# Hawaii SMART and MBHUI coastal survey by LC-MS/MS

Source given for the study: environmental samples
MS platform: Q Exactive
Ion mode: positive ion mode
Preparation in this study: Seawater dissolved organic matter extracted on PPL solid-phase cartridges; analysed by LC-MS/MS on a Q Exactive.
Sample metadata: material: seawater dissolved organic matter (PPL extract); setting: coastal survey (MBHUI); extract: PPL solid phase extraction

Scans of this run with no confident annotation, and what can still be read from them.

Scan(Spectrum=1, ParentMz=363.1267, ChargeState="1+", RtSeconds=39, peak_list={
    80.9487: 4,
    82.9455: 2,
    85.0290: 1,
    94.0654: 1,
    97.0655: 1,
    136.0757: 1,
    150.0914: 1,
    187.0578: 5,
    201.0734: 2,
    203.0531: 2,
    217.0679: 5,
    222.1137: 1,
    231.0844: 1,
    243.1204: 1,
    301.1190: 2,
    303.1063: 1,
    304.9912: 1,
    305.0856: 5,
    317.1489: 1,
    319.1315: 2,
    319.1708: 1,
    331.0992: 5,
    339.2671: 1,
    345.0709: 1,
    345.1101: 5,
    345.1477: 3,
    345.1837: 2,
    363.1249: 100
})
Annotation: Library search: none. No confident formula. Neutral losses: C2H4O2 to 303.1063, C5H8O4 to 231.0844. By mass alone: 150.0914 C9H12NO+, 136.0757 C8H10NO+, 97.0655 C6H9O+, 94.0654 C6H8N+, 85.0290 C4H5O2+.

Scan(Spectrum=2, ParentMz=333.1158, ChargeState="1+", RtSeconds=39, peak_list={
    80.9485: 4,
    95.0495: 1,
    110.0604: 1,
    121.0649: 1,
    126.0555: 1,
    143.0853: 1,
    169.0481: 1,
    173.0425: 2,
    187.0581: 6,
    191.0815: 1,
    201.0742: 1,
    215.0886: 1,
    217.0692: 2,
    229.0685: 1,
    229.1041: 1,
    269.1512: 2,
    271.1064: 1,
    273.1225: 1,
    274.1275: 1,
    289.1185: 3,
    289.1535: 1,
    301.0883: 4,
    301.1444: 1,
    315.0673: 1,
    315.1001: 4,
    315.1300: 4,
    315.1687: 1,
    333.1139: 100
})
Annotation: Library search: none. No confident formula. Neutral losses: C5H8O4 to 201.0742, C6H10O4 to 187.0581. By mass alone: 126.0555 C6H8NO2+, 121.0649 C8H9O+, 110.0604 C6H8NO+, 95.0495 C6H7O+.

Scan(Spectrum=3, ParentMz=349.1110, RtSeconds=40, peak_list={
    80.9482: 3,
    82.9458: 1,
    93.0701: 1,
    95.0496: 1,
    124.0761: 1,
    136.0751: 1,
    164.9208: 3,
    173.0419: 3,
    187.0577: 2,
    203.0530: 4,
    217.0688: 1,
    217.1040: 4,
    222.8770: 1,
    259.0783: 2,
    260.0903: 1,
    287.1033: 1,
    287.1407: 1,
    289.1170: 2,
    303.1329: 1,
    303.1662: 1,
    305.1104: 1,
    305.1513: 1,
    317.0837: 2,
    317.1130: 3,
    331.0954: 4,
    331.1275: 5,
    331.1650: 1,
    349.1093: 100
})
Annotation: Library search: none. No confident formula. Neutral losses: C5H8O4 to 217.0688, C6H10O4 to 203.0530, C6H10O5 to 187.0577. By mass alone: 124.0761 C7H10NO+, 95.0496 C6H7O+, 93.0701 C7H9+.

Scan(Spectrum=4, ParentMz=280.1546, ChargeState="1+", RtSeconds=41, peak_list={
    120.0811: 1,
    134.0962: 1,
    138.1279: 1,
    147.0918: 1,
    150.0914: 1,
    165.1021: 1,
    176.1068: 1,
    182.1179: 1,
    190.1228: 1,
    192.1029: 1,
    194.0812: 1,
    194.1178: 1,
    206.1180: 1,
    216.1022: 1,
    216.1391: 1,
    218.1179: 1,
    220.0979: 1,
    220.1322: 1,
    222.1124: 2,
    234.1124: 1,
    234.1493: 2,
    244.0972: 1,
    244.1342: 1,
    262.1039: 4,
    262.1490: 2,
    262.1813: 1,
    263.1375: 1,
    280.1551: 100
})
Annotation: Tentative composition C15H22NO4+. Confidence 0.80.
Peak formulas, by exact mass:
  280.1551: C15H22NO4+ precursor
  244.1342: C15H18NO2+
  234.1493: C14H20NO2+
  234.1124: C13H16NO3+
  222.1124: C12H16NO3+
  220.0979: C12H14NO3+
  218.1179: C13H16NO2+
  216.1391: C14H18NO+
  216.1022: C13H14NO2+
  206.1180: C12H16NO2+
  194.1178: C11H16NO2+
  194.0812: C10H12NO3+
  192.1029: C11H14NO2+
  190.1228: C12H16NO+
  182.1179: C10H16NO2+
  176.1068: C11H14NO+
  150.0914: C9H12NO+
  138.1279: C9H16N+
  134.0962: C9H12N+
  120.0811: C8H10N+

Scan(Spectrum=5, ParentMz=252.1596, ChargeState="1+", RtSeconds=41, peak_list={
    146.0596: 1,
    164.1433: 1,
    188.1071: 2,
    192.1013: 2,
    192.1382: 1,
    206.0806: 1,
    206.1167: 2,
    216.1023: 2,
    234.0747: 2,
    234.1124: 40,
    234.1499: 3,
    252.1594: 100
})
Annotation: Tentative composition C14H22NO3+.

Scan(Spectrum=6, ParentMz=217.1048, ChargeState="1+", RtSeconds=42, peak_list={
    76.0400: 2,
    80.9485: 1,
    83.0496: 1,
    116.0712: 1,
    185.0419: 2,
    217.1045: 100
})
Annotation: Likely inorganic or metal-containing ion. A better scan would help confirm this. Confidence 0.78.

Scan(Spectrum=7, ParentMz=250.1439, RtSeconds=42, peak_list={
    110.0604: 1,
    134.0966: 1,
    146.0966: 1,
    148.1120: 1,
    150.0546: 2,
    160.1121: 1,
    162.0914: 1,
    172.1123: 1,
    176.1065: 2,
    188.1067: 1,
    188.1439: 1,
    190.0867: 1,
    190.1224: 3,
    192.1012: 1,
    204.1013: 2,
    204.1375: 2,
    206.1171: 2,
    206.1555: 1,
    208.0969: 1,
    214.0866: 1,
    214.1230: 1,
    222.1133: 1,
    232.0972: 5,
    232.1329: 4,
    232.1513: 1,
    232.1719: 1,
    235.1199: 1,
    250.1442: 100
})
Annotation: Composition C14H20NO3+; not identified further. Confidence 1.00.
Peak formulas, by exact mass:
  250.1442: C14H20NO3+ precursor
  232.1329: C14H18NO2+
  222.1133: C12H16NO3+
  214.1230: C14H16NO+
  208.0969: C11H14NO3+
  206.1555: C13H20NO+
  190.1224: C12H16NO+
  190.0867: C11H12NO2+
  188.1439: C13H18N+
  188.1067: C12H14NO+
  172.1123: C12H14N+
  162.0914: C10H12NO+
  160.1121: C11H14N+
  150.0546: C8H8NO2+
  148.1120: C10H14N+
  146.0966: C10H12N+
  134.0966: C9H12N+
  110.0604: C6H8NO+

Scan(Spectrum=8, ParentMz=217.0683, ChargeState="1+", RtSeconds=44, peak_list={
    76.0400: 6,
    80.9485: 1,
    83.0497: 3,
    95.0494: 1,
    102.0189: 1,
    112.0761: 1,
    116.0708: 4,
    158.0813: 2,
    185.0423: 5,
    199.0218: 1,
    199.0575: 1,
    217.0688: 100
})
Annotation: Tentative composition C7H14NaO6+. A better scan would help confirm this.

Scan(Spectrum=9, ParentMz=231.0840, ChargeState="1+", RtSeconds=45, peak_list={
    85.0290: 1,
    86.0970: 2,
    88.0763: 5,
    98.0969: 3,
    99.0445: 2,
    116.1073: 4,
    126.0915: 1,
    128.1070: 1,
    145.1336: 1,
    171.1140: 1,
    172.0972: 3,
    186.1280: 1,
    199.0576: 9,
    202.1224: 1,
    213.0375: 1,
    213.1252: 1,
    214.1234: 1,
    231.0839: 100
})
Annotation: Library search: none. No confident formula. Neutral losses: CH4O to 199.0576. By mass alone: 126.0915 C7H12NO+, 88.0763 C4H10NO+.

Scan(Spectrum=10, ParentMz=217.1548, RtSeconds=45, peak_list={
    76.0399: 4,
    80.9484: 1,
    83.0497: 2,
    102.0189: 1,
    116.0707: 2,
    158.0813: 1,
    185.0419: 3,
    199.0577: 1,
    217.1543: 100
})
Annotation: Tentative composition C10H21N2O3+. Confidence 0.51.
Peak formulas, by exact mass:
  217.1543: C10H21N2O3+ precursor
  158.0813: C7H12NO3+
  116.0707: C5H10NO2+
  102.0189: C3H4NO3+
  83.0497: C5H7O+
  76.0399: C2H6NO2+

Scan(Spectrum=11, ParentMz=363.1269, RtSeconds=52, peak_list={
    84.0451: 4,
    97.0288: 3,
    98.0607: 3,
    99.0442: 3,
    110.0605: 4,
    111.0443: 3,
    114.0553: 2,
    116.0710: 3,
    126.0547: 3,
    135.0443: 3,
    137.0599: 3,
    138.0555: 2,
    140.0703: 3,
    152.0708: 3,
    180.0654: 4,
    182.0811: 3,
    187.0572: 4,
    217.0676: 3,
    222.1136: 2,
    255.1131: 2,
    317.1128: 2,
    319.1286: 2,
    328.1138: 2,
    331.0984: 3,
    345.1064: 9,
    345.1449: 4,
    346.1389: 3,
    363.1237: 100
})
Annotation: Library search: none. No confident formula. By mass alone: 152.0708 C8H10NO2+, 138.0555 C7H8NO2+, 116.0710 C5H10NO2+, 114.0553 C5H8NO2+, 111.0443 C6H7O2+, 110.0605 C6H8NO+, 99.0442 C5H7O2+, 98.0607 C5H8NO+, 97.0288 C5H5O2+, 84.0451 C4H6NO+.

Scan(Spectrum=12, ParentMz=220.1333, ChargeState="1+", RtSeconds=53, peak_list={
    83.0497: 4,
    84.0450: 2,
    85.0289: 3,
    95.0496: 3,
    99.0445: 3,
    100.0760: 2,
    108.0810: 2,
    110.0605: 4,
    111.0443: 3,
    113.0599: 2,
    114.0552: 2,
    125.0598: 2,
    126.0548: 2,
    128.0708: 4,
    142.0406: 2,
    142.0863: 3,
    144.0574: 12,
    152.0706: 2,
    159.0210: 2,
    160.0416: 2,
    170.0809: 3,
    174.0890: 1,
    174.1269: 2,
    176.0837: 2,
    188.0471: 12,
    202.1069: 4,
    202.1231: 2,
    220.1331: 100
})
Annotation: Tentative composition C13H18NO2+. Confidence 0.79.
Peak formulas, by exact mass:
  220.1331: C13H18NO2+ precursor
  202.1231: C13H16NO+
  176.0837: C11H12O2+•
  152.0706: C8H10NO2+
  144.0574: C10H8O+•
  142.0863: C7H12NO2+
  128.0708: C6H10NO2+
  126.0548: C6H8NO2+
  125.0598: C7H9O2+
  114.0552: C5H8NO2+
  113.0599: C6H9O2+
  111.0443: C6H7O2+
  110.0605: C6H8NO+
  108.0810: C7H10N+
  100.0760: C5H10NO+
  99.0445: C5H7O2+
  95.0496: C6H7O+
  85.0289: C4H5O2+
  84.0450: C4H6NO+
  83.0497: C5H7O+

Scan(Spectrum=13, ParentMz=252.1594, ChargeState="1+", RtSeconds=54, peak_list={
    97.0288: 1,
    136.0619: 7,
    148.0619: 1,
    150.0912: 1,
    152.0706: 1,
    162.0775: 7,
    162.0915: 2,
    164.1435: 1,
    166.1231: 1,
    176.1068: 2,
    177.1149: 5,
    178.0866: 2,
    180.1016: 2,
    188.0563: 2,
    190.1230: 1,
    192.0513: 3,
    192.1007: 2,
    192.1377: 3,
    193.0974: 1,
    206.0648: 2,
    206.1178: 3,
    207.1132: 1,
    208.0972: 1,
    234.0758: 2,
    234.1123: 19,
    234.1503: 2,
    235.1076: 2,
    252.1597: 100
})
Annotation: Tentative composition C14H22NO3+. A better scan would help confirm this.

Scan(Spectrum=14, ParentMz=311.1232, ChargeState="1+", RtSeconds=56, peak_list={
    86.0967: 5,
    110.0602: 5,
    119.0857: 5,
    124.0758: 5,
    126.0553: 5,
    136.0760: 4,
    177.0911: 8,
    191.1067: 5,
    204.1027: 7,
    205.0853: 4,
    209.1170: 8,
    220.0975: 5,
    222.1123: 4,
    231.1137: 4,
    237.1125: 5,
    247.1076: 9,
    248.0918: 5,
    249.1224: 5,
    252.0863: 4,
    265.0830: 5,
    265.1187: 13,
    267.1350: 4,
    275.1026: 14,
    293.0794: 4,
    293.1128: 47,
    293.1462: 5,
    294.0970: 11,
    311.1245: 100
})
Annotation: Tentative composition C14H19N2O6+. Confidence 0.89.
Peak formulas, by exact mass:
  311.1245: C14H19N2O6+ precursor
  275.1026: C14H15N2O4+
  267.1350: C13H19N2O4+
  265.1187: C13H17N2O4+
  265.0830: C12H13N2O5+
  248.0918: C13H14NO4+
  247.1076: C13H15N2O3+
  237.1125: C13H17O4+
  231.1137: C13H15N2O2+
  222.1123: C12H16NO3+
  220.0975: C12H14NO3+
  209.1170: C12H17O3+
  204.1027: C12H14NO2+
  191.1067: C12H15O2+
  177.0911: C11H13O2+
  136.0760: C8H10NO+
  126.0553: C6H8NO2+
  124.0758: C7H10NO+
  119.0857: C9H11+
  110.0602: C6H8NO+
  86.0967: C5H12N+

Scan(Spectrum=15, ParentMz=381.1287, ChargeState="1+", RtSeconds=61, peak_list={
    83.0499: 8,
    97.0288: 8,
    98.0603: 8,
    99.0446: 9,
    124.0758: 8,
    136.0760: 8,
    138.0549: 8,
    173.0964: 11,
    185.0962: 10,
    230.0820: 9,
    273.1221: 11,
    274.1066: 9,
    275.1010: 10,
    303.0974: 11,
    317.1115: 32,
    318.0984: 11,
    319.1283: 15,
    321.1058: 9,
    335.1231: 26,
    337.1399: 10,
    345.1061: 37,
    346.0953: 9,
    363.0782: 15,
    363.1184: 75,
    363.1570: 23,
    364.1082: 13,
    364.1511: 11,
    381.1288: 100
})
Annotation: Tentative composition C17H21N2O8+. A better scan would help confirm this.

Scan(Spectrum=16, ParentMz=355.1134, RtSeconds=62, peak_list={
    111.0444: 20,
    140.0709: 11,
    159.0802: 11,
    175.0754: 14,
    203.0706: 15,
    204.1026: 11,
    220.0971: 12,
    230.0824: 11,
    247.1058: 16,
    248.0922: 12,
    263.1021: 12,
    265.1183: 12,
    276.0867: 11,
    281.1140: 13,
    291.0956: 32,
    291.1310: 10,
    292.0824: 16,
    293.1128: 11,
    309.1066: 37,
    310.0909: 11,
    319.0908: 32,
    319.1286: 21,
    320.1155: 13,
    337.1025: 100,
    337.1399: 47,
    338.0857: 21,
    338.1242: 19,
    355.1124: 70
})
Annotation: C15H19N2O8+; most likely C15H18N2O8 as [M+H]+. No structure assigned.

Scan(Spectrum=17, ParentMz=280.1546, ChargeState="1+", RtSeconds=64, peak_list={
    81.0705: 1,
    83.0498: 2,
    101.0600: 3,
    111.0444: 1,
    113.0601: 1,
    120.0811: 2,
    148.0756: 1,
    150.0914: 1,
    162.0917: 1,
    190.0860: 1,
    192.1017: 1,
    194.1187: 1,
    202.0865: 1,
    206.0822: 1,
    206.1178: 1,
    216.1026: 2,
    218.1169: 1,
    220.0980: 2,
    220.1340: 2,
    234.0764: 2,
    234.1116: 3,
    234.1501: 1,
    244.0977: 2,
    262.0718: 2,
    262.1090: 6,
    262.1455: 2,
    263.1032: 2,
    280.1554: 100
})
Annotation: Tentative composition C15H22NO4+. Confidence 0.58.
Peak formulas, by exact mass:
  280.1554: C15H22NO4+ precursor
  262.1455: C15H20NO3+
  234.1501: C14H20NO2+
  220.1340: C13H18NO2+
  220.0980: C12H14NO3+
  216.1026: C13H14NO2+
  206.1178: C12H16NO2+
  206.0822: C11H12NO3+
  202.0865: C12H12NO2+
  194.1187: C11H16NO2+
  192.1017: C11H14NO2+
  190.0860: C11H12NO2+
  162.0917: C10H12NO+
  150.0914: C9H12NO+
  148.0756: C9H10NO+
  120.0811: C8H10N+
  113.0601: C6H9O2+
  111.0444: C6H7O2+
  101.0600: C5H9O2+
  83.0498: C5H7O+
  81.0705: C6H9+

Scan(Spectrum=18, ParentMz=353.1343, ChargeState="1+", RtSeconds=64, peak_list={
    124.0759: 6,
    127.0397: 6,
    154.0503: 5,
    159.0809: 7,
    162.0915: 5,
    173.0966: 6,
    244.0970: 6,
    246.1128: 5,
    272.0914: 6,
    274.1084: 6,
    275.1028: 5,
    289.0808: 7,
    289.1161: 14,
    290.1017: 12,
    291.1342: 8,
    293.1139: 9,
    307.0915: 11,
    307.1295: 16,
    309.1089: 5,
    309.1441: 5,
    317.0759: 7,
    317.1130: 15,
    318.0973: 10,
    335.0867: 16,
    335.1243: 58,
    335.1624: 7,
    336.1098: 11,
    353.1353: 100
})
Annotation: Tentative composition C16H21N2O7+. Confidence 0.75.
Peak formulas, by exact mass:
  353.1353: C16H21N2O7+ precursor
  335.1243: C16H19N2O6+
  318.0973: C16H16NO6+
  309.1089: C14H17N2O6+
  307.1295: C15H19N2O5+
  293.1139: C14H17N2O5+
  291.1342: C15H19N2O4+
  289.1161: C12H19NO7+•
  275.1028: C14H15N2O4+
  274.1084: C15H16NO4+
  246.1128: C14H16NO3+
  244.0970: C14H14NO3+
  173.0966: C12H13O+
  162.0915: C10H12NO+
  159.0809: C11H11O+
  154.0503: C7H8NO3+
  127.0397: C6H7O3+
  124.0759: C7H10NO+

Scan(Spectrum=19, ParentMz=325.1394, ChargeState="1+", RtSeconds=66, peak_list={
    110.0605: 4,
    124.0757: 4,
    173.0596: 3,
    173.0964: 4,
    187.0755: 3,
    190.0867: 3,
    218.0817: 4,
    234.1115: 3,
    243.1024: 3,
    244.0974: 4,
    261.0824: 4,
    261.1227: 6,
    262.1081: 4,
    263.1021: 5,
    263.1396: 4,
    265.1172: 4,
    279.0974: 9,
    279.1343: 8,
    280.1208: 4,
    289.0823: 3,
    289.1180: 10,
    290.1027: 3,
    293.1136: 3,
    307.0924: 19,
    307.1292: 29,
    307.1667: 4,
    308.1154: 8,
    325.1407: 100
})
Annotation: C15H21N2O6+; most likely C15H20N2O6 as [M+H]+. No structure assigned.
